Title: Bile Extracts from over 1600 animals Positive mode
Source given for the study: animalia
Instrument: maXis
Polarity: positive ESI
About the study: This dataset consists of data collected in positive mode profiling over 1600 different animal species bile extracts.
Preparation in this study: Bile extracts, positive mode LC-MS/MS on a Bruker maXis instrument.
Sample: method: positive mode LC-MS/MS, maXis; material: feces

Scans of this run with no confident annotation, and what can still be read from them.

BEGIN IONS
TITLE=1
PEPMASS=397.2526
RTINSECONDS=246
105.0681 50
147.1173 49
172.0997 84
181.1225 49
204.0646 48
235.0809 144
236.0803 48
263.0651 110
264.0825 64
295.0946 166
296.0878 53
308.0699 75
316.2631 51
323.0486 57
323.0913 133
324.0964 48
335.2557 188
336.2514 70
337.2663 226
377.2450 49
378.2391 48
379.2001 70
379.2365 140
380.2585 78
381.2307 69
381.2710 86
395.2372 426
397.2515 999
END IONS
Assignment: Neutral losses: HF to 377.2450. Fragments with one fitting formula: 147.1173 C11H15+. No formula scored well. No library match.

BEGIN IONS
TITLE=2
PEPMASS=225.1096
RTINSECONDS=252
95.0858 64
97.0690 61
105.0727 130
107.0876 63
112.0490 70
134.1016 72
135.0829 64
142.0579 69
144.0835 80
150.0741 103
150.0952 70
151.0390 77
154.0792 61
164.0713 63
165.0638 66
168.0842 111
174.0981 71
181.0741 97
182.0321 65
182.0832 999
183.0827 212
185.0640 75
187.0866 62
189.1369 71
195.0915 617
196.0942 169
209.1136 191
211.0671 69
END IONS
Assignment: The ion is C10H18NaO4+. Another ion of the same compound would help confirm this. Some main peaks are unassigned, so the spectrum may be mixed.

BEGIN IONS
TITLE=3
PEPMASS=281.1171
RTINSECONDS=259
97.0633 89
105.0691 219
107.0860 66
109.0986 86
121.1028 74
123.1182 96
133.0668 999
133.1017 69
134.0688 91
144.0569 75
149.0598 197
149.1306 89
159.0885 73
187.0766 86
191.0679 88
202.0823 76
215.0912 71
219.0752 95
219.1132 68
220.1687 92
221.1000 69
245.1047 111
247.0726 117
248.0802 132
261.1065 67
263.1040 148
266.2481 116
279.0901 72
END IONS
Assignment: Best ion formula, uncertain: C18H17O3+.

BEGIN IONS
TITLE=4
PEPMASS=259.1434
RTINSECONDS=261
122.0595 186 C7H8NO+
132.0788 86
138.0887 95
144.0824 74 C10H10N+
159.0923 117 C10H11N2+
160.0775 80
174.1168 116
186.0878 81
186.1307 79
187.0946 80
188.1094 111
188.1319 178
189.1042 220
199.0982 91
201.0661 92 C11H9N2O2+
201.1059 74
202.1091 62
203.1176 112 C12H15N2O+
203.1527 163 C13H19N2+
214.1226 123 C14H16NO+
215.0868 121
215.1228 112
216.1273 309
229.0965 105 C13H13N2O2+
231.0913 63
231.1493 999 C14H19N2O+
232.1542 185
259.1418 314 C15H19N2O2+ (precursor)
END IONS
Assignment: Best ion formula, uncertain: C15H19N2O2+.

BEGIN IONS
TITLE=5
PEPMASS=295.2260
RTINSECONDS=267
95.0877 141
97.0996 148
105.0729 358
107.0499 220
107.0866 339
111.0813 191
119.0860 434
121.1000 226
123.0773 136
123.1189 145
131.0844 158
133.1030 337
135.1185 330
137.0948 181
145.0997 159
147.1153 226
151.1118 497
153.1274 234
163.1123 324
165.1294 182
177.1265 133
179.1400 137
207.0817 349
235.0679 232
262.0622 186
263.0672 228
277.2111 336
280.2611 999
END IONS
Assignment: The ion is C18H31O3+. Some main peaks are unassigned, so the spectrum may be mixed.

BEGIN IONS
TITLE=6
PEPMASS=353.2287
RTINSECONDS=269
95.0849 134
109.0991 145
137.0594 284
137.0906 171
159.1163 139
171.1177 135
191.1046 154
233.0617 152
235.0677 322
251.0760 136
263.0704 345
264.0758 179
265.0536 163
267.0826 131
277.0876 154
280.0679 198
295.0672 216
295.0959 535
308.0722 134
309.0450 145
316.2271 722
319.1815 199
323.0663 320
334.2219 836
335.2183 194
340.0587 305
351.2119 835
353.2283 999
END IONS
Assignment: Best ion formula, uncertain: C20H33O5+. The call may need more than this one scan. Some main peaks are unassigned, so the spectrum may be mixed.

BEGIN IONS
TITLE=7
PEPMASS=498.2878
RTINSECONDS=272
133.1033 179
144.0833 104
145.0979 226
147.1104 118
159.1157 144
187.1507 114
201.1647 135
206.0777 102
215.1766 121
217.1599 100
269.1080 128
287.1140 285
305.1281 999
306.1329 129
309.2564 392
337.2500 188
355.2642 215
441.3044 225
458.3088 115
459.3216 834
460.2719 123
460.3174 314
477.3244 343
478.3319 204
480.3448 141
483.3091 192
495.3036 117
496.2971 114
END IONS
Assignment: The ion is C26H44NO6S+. A better scan would help confirm this.

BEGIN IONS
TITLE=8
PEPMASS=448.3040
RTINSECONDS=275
119.0848 194 C9H11+
133.1024 267 C10H13+
135.1163 235 C10H15+
145.1006 178 C11H13+
147.1168 350 C11H15+
149.1338 279 C11H17+
158.0819 278 C7H12NO3+
159.1171 292 C12H15+
161.1336 561 C12H17+
163.1129 197 C11H15O+
173.1324 174 C13H17+
175.1488 422 C13H19+
177.1278 266 C12H17O+
185.1326 242 C14H17+
187.1498 259 C14H19+
189.1623 205 C14H21+
199.1475 185 C15H19+
201.1644 652 C15H21+
203.1454 179
211.1469 222 C16H19+
213.1650 238 C16H21+
215.1791 378 C16H23+
229.1600 243 C16H21O+
239.1806 197 C18H23+
321.2556 626 C24H33+
339.2660 999 C24H35O+
414.2998 890
415.3018 193
END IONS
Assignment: [M+H-H2O]+ of C26H43NO6; a weak lead is glycocholic acid, CC(CCC(=O)NCC(=O)O)C1CCC2C3C(O)CC4CC(O)CCC4(C)C3CC(O)C12C or something close to it.

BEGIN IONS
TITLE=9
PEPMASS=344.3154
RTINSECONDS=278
109.1015 24
262.2519 21
280.2642 147 C18H34NO+
281.2694 37
294.2785 999 C19H36NO+
295.2812 211
312.2885 846 C19H38NO2+
313.2946 173
END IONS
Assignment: Best ion formula, uncertain: C20H42NO3+.

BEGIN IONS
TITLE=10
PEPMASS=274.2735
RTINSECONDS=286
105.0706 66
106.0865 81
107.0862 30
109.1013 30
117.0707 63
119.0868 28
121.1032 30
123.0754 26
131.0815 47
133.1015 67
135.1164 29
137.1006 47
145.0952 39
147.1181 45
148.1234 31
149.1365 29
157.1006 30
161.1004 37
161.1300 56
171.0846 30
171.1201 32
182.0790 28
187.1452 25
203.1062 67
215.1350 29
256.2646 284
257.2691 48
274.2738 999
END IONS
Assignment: Best ion formula, uncertain: C16H36NO2+.

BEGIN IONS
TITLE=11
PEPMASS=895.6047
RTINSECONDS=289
309.2563 156
310.2611 44
337.2525 62 C24H33O+
355.2626 226
356.2666 57
373.2730 127
374.2769 33
412.2814 37
430.2936 156 C26H40NO4+
431.3009 51
448.3043 999
449.3077 277
450.3104 48
END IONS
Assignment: Best ion formula, uncertain: C52H83N2O10+.

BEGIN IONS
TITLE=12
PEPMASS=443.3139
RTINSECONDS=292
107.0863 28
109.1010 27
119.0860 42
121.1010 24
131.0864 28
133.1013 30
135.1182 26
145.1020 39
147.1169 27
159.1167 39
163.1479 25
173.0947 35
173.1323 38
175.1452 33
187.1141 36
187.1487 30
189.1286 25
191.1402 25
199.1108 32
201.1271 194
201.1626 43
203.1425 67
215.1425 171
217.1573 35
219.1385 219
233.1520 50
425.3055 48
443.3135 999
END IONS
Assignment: Neutral losses: H2O to 425.3055. Tentative formulas, best first: C28H43O4+ (score 0.90, explains 92%). If C28H43O4+: fragments: 425.3055 C28H41O3+, 233.1520 C15H21O2+, 219.1385 C14H19O2+, 217.1573 C15H21O+, 215.1425 C15H19O+, 203.1425 C14H19O+, 201.1626 C15H21+, 201.1271 C14H17O+, 199.1108 C14H15O+, 189.1286 C13H17O+, 187.1487 C14H19+, 173.1323 C13H17+, 173.0947 C12H13O+, 163.1479 C12H19+, 159.1167 C12H15+, 147.1169 C11H15+, 145.1020 C11H13+, 135.1182 C10H15+, 133.1013 C10H13+, 131.0864 C10H11+, 121.1010 C9H13+, 119.0860 C9H11+, 109.1010 C8H13+, 107.0863 C8H11+. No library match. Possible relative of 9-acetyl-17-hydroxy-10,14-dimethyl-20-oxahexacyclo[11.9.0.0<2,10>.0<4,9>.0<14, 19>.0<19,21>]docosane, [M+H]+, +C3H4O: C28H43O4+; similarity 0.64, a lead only.

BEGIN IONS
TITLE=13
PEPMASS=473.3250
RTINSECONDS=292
107.0840 300 C8H11+
119.0859 408 C9H11+
133.1007 287 C10H13+
145.1016 396 C11H13+
147.1174 586 C11H15+
159.1180 341 C12H15+
161.1334 437 C12H17+
163.1486 464 C12H19+
171.1168 347 C13H15+
173.1335 746 C13H17+
175.1490 838 C13H19+
177.1634 999 C13H21+
187.1482 894 C14H19+
189.1297 274
189.1635 520 C14H21+
191.1443 362 C13H19O+
199.1499 335 C15H19+
201.1647 362 C15H21+
203.1406 268 C14H19O+
205.1615 459
215.1389 337
219.1410 277
221.1576 283
233.1518 847 C15H21O2+
251.1650 334 C15H23O3+
280.2619 386
459.3240 422
473.3239 839 C29H45O5+ (precursor)
END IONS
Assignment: C29H45O5+; most likely C29H44O5 as [M+H]+. No structure assigned.

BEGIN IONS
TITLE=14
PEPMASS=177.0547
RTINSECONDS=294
105.0714 43 C8H9+
108.0761 20
111.0474 27
121.0291 450 C7H5O2+
122.0295 63
122.0523 46
133.1034 33
134.0278 24
148.9677 22
149.0232 999 C8H5O3+
150.0289 120
END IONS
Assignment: [M+H-H2O]+ of C10H10O4; best candidate, uncertain: Monoethyl phthalate, CCOC(=O)c1ccccc1C(=O)O.
Ranked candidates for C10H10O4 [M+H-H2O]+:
  Monoethyl phthalate, CCOC(=O)c1ccccc1C(=O)O 0.59
  not listed 0.41

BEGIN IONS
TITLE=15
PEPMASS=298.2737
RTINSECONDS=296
95.0868 37
96.0850 23
105.0747 34
107.0802 26
109.0988 43
110.0977 23
121.1017 25
135.1182 47 C10H15+
147.1148 59
161.0593 38
194.1939 36
198.1860 38
207.1373 31
208.2095 31
222.2222 27
250.2521 45 C17H32N+
262.2473 40
264.2689 29
268.2656 24
278.2182 23
278.2537 55
279.2195 30
280.2625 999 C18H34NO+
280.7643 75
281.2674 180
282.2784 78
289.2714 37
298.2724 325 C18H36NO2+ (precursor)
END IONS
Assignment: C18H36NO2+; most likely C18H35NO2 as [M+H]+. No structure assigned.

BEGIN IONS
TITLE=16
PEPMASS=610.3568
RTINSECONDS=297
121.0995 51 C9H13+
135.1175 60 C10H15+
141.0178 65 C6H5O4+
149.1338 62 C11H17+
151.1076 44
158.0815 75 C7H12NO3+
161.1336 63 C12H17+
163.1473 72 C12H19+
177.1273 114 C12H17O+
189.1603 50
191.1433 57 C13H19O+
201.1655 46 C15H21+
203.1790 54 C15H23+
213.1607 70
217.1987 45
226.1466 44
227.1770 48 C17H23+
243.2117 49 C18H27+
252.1597 48 C14H22NO3+
259.2048 51 C18H27O+
266.1739 59 C15H24NO3+
323.2713 412 C24H35+
324.2721 131
341.2818 563 C24H37O+
342.2825 130
416.3141 999 C26H42NO3+
417.3196 265
418.3205 57
END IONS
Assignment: [M+H]+ of C32H51NO10; a weak lead is CC(CCC(=O)NCC(=O)O)C1CCC2C3CCC4CC(OC5OC(C(=O)O)C(O)C(O)C5O)CCC4(C)C3CCC12C or something close to it.
Ranked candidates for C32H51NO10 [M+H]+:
  CC(CCC(=O)NCC(=O)O)C1CCC2C3CCC4CC(OC5OC(C(=O)O)C(O)C(O)C5O)CCC4(C)C3CCC12C 0.57
  not listed 0.43

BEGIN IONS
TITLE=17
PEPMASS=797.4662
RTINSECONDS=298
135.1170 264 C10H15+
141.0197 536 C6H5O4+
159.0296 199 C6H7O5+
161.1126 221
161.1316 233 C12H17+
163.1495 180 C12H19+
177.1633 195 C13H21+
189.1663 179
201.1615 193 C15H21+
203.1814 480 C15H23+
215.1830 198
217.1864 333
247.2076 242 C17H27O+
335.1863 289 C19H27O5+
353.2438 499 C24H33O2+
355.2614 748 C24H35O2+
357.2778 292 C24H37O2+
371.2562 366 C24H35O3+
373.2693 354 C24H37O3+
383.3293 192 C27H43O+
389.2192 196 C19H33O8+
389.2705 557 C24H37O4+
405.3503 278 C30H45+
421.2299 175
423.3540 999
424.3715 324
441.3646 542
442.3696 181
END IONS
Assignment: Best ion formula, uncertain: C42H69O14+.
Ranked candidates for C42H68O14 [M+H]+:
  Soyasaponin III, CC1(C)CC(O)C2(C)CCC3(C)C(=CCC4C5(C)CCC(OC6OC(C(=O)O)C(O)C(O)C6OC6OC(CO)C(O)C(O)C6O)C(C)(CO)C5CCC43C)C2C1 0.39
  CC1(C)CCC2(CO)C(O)CC3(C)C(=CCC4C5(C)CCC(OC6OC(C(=O)O)C(O)C(OC7OC(CO)C(O)C(O)C7O)C6O)C(C)(C)C5CCC43C)C2C1 0.06
  CC1(C)CC2C3=CCC4C5(C)CCC(OC6OC(C(=O)O)C(O)C(O)C6OC6OC(CO)C(O)C(O)C6O)C(C)(CO)C5CCC4(C)C3(C)CCC2(C)CC1O 0.03
  not listed 0.52

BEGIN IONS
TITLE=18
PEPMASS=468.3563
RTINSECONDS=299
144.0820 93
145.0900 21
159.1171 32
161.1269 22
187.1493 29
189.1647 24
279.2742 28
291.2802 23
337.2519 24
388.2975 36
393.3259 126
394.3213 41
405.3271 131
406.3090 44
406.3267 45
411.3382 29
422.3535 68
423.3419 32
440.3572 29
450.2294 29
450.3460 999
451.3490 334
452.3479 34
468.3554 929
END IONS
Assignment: Neutral losses: H2O to 450.3460, C2H5NO2 to 393.3259. No formula scored well. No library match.

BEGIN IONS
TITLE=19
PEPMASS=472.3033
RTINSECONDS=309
95.0874 123
107.0864 119 C8H11+
119.0859 117 C9H11+
121.1017 110 C9H13+
133.1021 128 C10H13+
135.1182 131 C10H15+
147.1172 195 C11H15+
159.1187 171
161.1303 135
171.1217 95
173.1296 190
175.1477 193 C13H19+
177.1621 124 C13H21+
185.1305 89 C14H17+
187.1463 290 C14H19+
189.1637 224 C14H21+
199.1475 118 C15H19+
201.1639 137 C15H21+
203.1428 99 C14H19O+
205.1567 95 C14H21O+
233.1510 100 C15H21O2+
421.2811 256
439.2957 120
453.3039 99
454.2964 192 C28H40NO4+
455.3037 106
456.3029 281
472.3037 999 C28H42NO5+ (precursor)
END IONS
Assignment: Best ion formula, uncertain: C28H42NO5+.
